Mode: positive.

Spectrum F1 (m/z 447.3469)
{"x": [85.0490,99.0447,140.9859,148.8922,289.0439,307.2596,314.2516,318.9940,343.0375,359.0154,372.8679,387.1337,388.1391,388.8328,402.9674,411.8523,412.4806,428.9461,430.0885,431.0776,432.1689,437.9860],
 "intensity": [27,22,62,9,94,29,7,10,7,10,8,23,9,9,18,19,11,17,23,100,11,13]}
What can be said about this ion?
Ion formula probably C28H47O4+. Some main peaks are unassigned, so the spectrum may be mixed. Eluted at 35 s.

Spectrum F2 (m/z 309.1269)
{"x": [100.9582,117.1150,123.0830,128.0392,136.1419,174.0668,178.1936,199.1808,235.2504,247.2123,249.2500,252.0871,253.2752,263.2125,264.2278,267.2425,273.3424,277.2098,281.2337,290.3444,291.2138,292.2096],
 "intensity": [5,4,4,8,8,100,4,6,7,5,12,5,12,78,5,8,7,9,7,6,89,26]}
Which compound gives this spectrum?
Composition C15H21N2O3S+; not identified further. This scan alone may not settle the call. Some main peaks are unassigned, so the spectrum may be mixed. Eluted at 181 s.

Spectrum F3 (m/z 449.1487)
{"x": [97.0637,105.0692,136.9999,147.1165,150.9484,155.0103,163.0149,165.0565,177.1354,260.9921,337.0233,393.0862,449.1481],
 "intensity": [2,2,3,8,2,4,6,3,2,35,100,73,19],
 "annotation": ["","","","C11H15+","","","C5H8O4P+","","","C5H11O8P2+","C11H15O8P2+","C15H23O8P2+ (loss of C4H8)","C19H31O8P2+ precursor"]}
Which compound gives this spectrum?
[M+H]+ of C19H30O8P2; best candidate, uncertain: CC(C)(C)c1ccc(OP2(=O)OCC3(COP(=O)(O)OC3)CO2)c(C(C)(C)C)c1. Eluted at 189 s.
Candidates for C19H30O8P2 [M+H]+, with the chance of each: CC(C)(C)c1ccc(OP2(=O)OCC3(COP(=O)(O)OC3)CO2)c(C(C)(C)C)c1, p=0.50; not listed, p=0.50

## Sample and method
Species: Homo sapiens
MS platform: LTQ Orbitrap Velos
Study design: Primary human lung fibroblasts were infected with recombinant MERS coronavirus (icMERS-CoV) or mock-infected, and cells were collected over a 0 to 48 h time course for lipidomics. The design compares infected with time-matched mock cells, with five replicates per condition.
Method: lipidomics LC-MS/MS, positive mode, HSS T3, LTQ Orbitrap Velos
Material: primary lung fibroblasts
Treatment: icMERS-CoV infection
Time: 36 h
Title: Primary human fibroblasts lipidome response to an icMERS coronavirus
